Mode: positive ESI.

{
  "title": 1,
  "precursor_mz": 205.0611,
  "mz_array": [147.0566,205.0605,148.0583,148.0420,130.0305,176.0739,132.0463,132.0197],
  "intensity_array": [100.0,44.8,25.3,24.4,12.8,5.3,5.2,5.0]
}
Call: C10H9N2O3+; most likely C10H8N2O3 as [M+H]+. No structure assigned. A better scan would help confirm this. (p = 0.93). tR 129 s.
Assigned peaks: 147.0566 = C8H7N2O+ loss of C2H2O2; 205.0605 = C10H9N2O3+ precursor
Ranked candidates for C10H8N2O3 [M+H]+: O=C(O)Cn1cnc2ccccc2c1=O 0.45; not listed 0.55

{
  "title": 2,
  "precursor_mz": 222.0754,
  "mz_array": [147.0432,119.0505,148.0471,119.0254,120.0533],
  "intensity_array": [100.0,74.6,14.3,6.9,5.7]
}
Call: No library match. Candidate ion formulas, none certain: C11H12NO4+ 0.93. Top candidate: [M+H]+ of C11H11NO4. Under C11H12NO4+: fragments: 147.0432 C9H7O2+, 119.0505 C8H7O+. Mass differences fit C2H5NO2 to 147.0432. tR 129 s.

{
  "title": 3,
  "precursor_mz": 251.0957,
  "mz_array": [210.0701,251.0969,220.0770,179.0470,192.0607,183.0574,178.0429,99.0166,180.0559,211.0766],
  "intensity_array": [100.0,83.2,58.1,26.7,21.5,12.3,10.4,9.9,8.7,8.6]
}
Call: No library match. Candidate ion formulas, none certain: C13H16ClN2O+ 0.13; C11H15N4OS+ 0.11. tR 135 s.

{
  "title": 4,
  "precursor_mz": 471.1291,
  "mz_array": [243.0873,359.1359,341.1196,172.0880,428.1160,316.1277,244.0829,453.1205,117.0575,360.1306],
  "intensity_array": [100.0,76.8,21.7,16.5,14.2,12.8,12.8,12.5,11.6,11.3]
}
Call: Best ion formula, uncertain: C18H24N4O9P+. (p = 0.59). tR 163 s.
Assigned peaks: 453.1205 = C18H22N4O8P+ loss of H2O
Ranked candidates for C18H23N4O9P [M+H]+: COP(=O)(O)OCC(O)C(O)C(O)Cn1c2nc(=O)[nH]c(=O)c-2nc2cc(C)c(C)cc21 0.37; not listed 0.63

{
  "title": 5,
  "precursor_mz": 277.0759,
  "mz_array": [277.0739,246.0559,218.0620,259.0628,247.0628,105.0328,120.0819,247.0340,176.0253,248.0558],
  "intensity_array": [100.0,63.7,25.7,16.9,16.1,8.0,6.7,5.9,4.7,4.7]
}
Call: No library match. Candidate ion formulas, none certain: C12H13N4O2S+ 0.19. tR 176 s.

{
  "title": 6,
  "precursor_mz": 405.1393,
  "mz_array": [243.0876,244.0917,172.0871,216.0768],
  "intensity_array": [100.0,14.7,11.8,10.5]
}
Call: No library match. Candidate ion formulas, none certain: C18H21N4O7+ 0.18. Mass differences fit C6H10O5 to 243.0876. tR 177 s.

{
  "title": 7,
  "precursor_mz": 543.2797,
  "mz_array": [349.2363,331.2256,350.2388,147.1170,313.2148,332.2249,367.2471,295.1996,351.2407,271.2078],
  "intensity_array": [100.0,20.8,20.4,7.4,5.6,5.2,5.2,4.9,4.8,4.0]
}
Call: C27H43O11+; most likely C27H42O11 as [M+H]+. No structure assigned. Class: Steroids and steroid derivatives. (p = 0.88). tR 188 s.
Assigned peaks: 147.1170 = C11H15+; 271.2078 = C19H27O+; 313.2148 = C21H29O2+; 331.2256 = C21H31O3+; 349.2363 = C21H33O4+ loss of C6H10O7; 367.2471 = C21H35O5+ loss of C6H8O6
Ranked candidates for C27H42O11 [M+H]+: Cortolone-3-glucuronide, CC12CC(OC3OC(C(=O)O)C(O)C(O)C3O)CCC1CCC1C2C(=O)CC2(C)C1CCC2(O)C(O)CO 0.33; CC12CCC(OC3OC(C(=O)O)C(O)C(O)C3O)CC1CCC1C2C(=O)CC2(C)C1CCC2(O)C(O)CO 0.18; not listed 0.49

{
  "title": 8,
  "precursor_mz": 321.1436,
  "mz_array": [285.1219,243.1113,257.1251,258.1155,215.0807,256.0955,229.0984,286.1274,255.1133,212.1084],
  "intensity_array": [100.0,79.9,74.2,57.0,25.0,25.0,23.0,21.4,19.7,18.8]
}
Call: Best ion formula, uncertain: C16H21N2O5+. This ion alone may not settle the call. (p = 0.89). tR 206 s.
Assigned peaks: 212.1084 = C14H14NO+ loss of C2H7NO4; 215.0807 = C12H11N2O2+ loss of C4H10O3; 229.0984 = C13H13N2O2+ loss of C3H8O3; 243.1113 = C14H15N2O2+ loss of C2H6O3; 255.1133 = C15H15N2O2+ loss of CH6O3; 256.0955 = C15H14NO3+ loss of CH7NO2; 285.1219 = C16H17N2O3+ loss of 2 H2O

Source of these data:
Source given for the study: animalia
Mass spectrometer: maXis
Preparation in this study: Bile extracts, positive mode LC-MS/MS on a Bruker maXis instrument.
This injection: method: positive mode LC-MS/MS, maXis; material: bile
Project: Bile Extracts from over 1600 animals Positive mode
